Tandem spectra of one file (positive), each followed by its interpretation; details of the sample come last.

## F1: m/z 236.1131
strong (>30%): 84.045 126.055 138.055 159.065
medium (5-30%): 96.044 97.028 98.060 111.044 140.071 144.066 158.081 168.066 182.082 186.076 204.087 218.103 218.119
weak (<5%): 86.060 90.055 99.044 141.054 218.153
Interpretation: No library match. No confident formula. Fragments with one fitting formula: 159.065 C7H11O4+, 158.081 C7H12NO3+, 144.066 C6H10NO3+, 98.060 C5H8NO+, 84.045 C4H6NO+. Commonly read as 84.045 (glutamate or glutamine fragment), though other structures fit. Eluted at 41 s.

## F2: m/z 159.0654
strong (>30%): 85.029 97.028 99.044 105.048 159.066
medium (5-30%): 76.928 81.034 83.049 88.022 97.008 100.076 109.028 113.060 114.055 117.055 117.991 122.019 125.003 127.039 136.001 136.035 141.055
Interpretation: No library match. No confident formula. Fragments with one fitting formula: 127.039 C6H7O3+, 117.055 C5H9O3+, 114.055 C5H8NO2+, 113.060 C6H9O2+, 99.044 C5H7O2+, 97.028 C5H5O2+, 85.029 C4H5O2+, 81.034 C5H5O+. Eluted at 43 s.

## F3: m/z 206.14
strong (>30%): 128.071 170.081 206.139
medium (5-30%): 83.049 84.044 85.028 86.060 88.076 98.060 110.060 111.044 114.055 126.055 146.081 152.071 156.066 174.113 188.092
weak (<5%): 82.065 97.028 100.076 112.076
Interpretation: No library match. No confident formula. Fragments with one fitting formula: 174.113 C8H16NO3+, 146.081 C6H12NO3+, 100.076 C5H10NO+, 88.076 C4H10NO+, 86.060 C4H8NO+. Eluted at 43 s.

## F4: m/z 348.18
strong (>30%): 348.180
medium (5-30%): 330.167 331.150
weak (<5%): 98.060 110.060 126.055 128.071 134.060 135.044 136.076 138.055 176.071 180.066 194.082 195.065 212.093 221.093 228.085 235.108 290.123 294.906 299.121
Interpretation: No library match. No confident formula. Fragments with one fitting formula: 138.055 C7H8NO2+, 136.076 C8H10NO+, 128.071 C6H10NO2+, 126.055 C6H8NO2+, 110.060 C6H8NO+, 98.060 C5H8NO+. Commonly read as 136.076 (tyrosine immonium), though other structures fit. Eluted at 44 s.

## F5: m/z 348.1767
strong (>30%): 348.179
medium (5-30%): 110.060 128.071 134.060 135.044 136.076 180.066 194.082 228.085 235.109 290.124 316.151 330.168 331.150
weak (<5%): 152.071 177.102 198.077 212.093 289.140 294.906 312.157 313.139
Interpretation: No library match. No confident formula. Fragments with one fitting formula: 152.071 C8H10NO2+, 136.076 C8H10NO+, 128.071 C6H10NO2+, 110.060 C6H8NO+. Commonly read as 136.076 (tyrosine immonium), though other structures fit. Eluted at 47 s.

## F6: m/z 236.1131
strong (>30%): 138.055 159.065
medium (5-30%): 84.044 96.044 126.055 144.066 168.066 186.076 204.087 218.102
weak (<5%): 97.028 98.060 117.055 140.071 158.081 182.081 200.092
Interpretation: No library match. No confident formula. Fragments with one fitting formula: 159.065 C7H11O4+, 144.066 C6H10NO3+, 84.044 C4H6NO+. Eluted at 47 s.

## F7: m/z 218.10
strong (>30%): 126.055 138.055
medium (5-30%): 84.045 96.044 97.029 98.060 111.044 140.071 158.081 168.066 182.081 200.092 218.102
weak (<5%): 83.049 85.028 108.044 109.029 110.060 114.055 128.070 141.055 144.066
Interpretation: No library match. No confident formula. Eluted at 49 s.

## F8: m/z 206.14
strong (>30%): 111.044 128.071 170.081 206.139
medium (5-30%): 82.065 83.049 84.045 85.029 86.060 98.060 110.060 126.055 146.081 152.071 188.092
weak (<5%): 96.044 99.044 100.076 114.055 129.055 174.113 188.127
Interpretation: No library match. No confident formula. Fragments with one fitting formula: 146.081 C6H12NO3+, 86.060 C4H8NO+. Eluted at 49 s.

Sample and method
Source given for the study: environmental samples
Instrument: Q Exactive
Study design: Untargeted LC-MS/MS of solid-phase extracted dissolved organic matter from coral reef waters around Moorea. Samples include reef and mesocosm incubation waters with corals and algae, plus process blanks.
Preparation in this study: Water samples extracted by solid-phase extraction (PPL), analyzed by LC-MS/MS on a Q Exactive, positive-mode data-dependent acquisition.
Extract: solid-phase extraction (PPL)
Setting: coral reef, Moorea
Material: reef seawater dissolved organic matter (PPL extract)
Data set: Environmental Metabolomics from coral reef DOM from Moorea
Tags: DOM, Coral Reef, Moorea, Diossolved Organic Matter, Environmental Metabolomics
Accession: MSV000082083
